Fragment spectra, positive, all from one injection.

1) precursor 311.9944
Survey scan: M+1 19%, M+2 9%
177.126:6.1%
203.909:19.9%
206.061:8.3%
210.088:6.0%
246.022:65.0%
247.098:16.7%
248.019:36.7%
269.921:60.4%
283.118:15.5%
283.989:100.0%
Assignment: Likely inorganic or metal-containing ion. A better scan would help confirm this. Confidence 0.78. Retention 282 s. Collision energy 35.

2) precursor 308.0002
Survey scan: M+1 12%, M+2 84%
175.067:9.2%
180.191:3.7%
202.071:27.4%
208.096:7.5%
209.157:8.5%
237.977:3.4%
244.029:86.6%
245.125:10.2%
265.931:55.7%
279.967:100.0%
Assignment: Likely inorganic or metal-containing ion. A better scan would help confirm this. Confidence 0.78. Retention 304 s. Collision energy 35.

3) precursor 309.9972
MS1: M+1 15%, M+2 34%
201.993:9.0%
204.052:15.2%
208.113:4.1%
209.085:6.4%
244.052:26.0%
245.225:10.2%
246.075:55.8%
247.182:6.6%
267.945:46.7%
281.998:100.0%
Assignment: Likely inorganic or metal-containing ion. A better scan would help confirm this. Confidence 0.78. Retention 304 s. Collision energy 35.

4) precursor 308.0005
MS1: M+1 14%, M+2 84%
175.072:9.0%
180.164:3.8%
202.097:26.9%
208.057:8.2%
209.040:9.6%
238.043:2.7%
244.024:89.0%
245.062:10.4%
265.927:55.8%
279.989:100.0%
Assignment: Likely inorganic or metal-containing ion. A better scan would help confirm this. Confidence 0.78. Retention 355 s. Collision energy 35.

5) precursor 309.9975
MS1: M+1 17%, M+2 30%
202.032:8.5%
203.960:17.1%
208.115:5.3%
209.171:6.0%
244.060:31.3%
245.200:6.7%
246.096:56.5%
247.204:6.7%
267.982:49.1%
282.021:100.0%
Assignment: Likely inorganic or metal-containing ion. A better scan would help confirm this. Confidence 0.78. Retention 356 s. Collision energy 35.

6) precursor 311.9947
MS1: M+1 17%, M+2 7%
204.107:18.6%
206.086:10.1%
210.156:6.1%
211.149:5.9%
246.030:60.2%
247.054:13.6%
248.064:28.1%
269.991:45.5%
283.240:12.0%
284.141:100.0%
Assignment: Likely inorganic or metal-containing ion. A better scan would help confirm this. Confidence 0.78. Retention 357 s. Collision energy 35.

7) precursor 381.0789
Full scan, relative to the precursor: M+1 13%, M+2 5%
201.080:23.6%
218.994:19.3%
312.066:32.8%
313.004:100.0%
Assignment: Likely inorganic or metal-containing ion. A better scan would help confirm this. Confidence 0.78. Retention 395 s. Collision energy 35.

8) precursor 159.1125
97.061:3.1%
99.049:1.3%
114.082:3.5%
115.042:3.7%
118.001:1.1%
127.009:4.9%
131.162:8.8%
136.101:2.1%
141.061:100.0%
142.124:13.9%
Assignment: The ion is C7H15N2O2+. A better scan would help confirm this. Some main peaks are unassigned, so the spectrum may be mixed. Retention 435 s. Collision energy 35.

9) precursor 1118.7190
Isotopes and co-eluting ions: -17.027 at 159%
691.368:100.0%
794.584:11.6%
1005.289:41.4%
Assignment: Tentative composition C60H96N9O11+. Another ion of the same compound would help confirm this. Confidence 0.82. Retention 447 s. Collision energy 35.

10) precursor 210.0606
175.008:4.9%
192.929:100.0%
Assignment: Likely inorganic or metal-containing ion. A better scan would help confirm this. Confidence 0.78. Retention 475 s. Collision energy 35.

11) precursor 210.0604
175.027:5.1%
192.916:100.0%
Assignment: Likely inorganic or metal-containing ion. A better scan would help confirm this. Confidence 0.78. Retention 479 s. Collision energy 35.

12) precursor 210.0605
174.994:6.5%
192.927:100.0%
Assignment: Likely inorganic or metal-containing ion. A better scan would help confirm this. Confidence 0.78. Retention 480 s. Collision energy 35.

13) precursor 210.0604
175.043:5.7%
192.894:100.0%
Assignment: Likely inorganic or metal-containing ion. A better scan would help confirm this. Confidence 0.78. Retention 483 s. Collision energy 35.

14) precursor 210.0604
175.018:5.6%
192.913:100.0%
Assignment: Likely inorganic or metal-containing ion. A better scan would help confirm this. Confidence 0.78. Retention 485 s. Collision energy 35.

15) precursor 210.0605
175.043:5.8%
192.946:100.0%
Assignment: Likely inorganic or metal-containing ion. A better scan would help confirm this. Confidence 0.78. Retention 487 s. Collision energy 35.

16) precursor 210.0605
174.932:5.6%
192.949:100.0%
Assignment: Likely inorganic or metal-containing ion. A better scan would help confirm this. Confidence 0.78. Retention 489 s. Collision energy 35.

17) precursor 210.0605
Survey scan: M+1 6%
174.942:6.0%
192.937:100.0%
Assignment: Likely inorganic or metal-containing ion. A better scan would help confirm this. Confidence 0.78. Retention 491 s. Collision energy 35.

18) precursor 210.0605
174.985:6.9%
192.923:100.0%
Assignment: Likely inorganic or metal-containing ion. A better scan would help confirm this. Confidence 0.78. Retention 492 s. Collision energy 35.

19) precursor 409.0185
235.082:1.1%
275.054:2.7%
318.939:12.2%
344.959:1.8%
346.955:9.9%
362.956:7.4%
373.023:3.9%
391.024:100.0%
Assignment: Likely inorganic or metal-containing ion. A better scan would help confirm this. Confidence 0.78. Retention 496 s. Collision energy 35.

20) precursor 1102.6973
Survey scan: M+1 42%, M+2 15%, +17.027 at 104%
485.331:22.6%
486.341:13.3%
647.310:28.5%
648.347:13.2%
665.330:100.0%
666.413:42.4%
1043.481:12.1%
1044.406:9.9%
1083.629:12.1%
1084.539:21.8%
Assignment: [M+H]+ of C60H92N8O11; a weak lead is Aureobasidin A, CCC(C)C1NC(=O)C2CCCN2C(=O)C(Cc2ccccc2)N(C)C(=O)C(Cc2ccccc2)NC(=O)C(C(C)C)N(C)C(=O)C(C(C)CC)OC(=O)C(C(C)(C)O)N(C)C(=O)C(CC(C)C)NC(=O)C(C(C)C)N(C)C1=O or something close to it. The selected precursor is its M+1 isotope peak. Confidence 0.52. Retention 507 s. Collision energy 35.

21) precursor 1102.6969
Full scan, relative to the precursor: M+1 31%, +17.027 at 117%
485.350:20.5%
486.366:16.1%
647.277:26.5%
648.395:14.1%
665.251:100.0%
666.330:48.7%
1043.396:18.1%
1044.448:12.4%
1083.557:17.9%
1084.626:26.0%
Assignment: [M+H]+ of C60H92N8O11; a weak lead is Aureobasidin A, CCC(C)C1NC(=O)C2CCCN2C(=O)C(Cc2ccccc2)N(C)C(=O)C(Cc2ccccc2)NC(=O)C(C(C)C)N(C)C(=O)C(C(C)CC)OC(=O)C(C(C)(C)O)N(C)C(=O)C(CC(C)C)NC(=O)C(C(C)C)N(C)C1=O or something close to it. The selected precursor is its M+1 isotope peak. Confidence 0.51. Retention 547 s. Collision energy 35.

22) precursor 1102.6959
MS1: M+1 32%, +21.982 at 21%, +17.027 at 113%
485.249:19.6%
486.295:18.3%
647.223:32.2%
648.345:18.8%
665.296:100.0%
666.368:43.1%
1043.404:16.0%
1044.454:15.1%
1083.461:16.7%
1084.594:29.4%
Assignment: [M+H]+ of C60H92N8O11; a weak lead is Aureobasidin A, CCC(C)C1NC(=O)C2CCCN2C(=O)C(Cc2ccccc2)N(C)C(=O)C(Cc2ccccc2)NC(=O)C(C(C)C)N(C)C(=O)C(C(C)CC)OC(=O)C(C(C)(C)O)N(C)C(=O)C(CC(C)C)NC(=O)C(C(C)C)N(C)C1=O or something close to it. The selected precursor is its M+1 isotope peak. Confidence 0.51. Retention 575 s. Collision energy 35.

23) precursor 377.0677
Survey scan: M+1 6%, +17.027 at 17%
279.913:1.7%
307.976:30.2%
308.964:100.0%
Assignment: Likely inorganic or metal-containing ion. A better scan would help confirm this. Confidence 0.78. Retention 602 s. Collision energy 35.

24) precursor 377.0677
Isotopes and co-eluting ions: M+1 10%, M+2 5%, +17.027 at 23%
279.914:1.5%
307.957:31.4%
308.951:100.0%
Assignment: Likely inorganic or metal-containing ion. Confidence 0.80. Retention 606 s. Collision energy 35.

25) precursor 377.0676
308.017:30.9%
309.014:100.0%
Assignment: Likely inorganic or metal-containing ion. A better scan would help confirm this. Confidence 0.78. The spectrum may be mixed. Retention 608 s. Collision energy 35.

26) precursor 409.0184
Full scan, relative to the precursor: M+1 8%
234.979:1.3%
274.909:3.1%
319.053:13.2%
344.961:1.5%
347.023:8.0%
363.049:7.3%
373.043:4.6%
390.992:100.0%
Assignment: Likely inorganic or metal-containing ion. A better scan would help confirm this. Confidence 0.78. Retention 618 s. Collision energy 35.

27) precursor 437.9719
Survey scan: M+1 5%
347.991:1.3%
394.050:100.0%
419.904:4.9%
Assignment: Likely inorganic or metal-containing ion. A better scan would help confirm this. Confidence 0.78. Retention 618 s. Collision energy 35.

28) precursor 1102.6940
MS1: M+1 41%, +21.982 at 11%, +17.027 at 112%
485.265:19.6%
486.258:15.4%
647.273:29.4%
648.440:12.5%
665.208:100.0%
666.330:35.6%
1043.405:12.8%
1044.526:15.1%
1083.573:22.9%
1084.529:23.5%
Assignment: [M+H]+ of C60H92N8O11; a weak lead is Aureobasidin A, CCC(C)C1NC(=O)C2CCCN2C(=O)C(Cc2ccccc2)N(C)C(=O)C(Cc2ccccc2)NC(=O)C(C(C)C)N(C)C(=O)C(C(C)CC)OC(=O)C(C(C)(C)O)N(C)C(=O)C(CC(C)C)NC(=O)C(C(C)C)N(C)C1=O or something close to it. The selected precursor is its M+1 isotope peak. Confidence 0.52. Retention 655 s. Collision energy 35.

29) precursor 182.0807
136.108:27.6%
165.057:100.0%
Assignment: Tentative composition C9H12NO3+. Retention 691 s. Collision energy 35.

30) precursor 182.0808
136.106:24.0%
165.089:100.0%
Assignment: The ion is C9H12NO3+. A better scan would help confirm this. Some main peaks are unassigned, so the spectrum may be mixed. Retention 694 s. Collision energy 35.

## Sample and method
Species named by the depositors: Brassica oleracea var. capitata
Mass spectrometer: LTQ-FT (Thermo Fisher Scientific)
Sample metadata: organism: Brassica oleracea var. capitata; cultivar: Satsukiou; tissue: leaf
Data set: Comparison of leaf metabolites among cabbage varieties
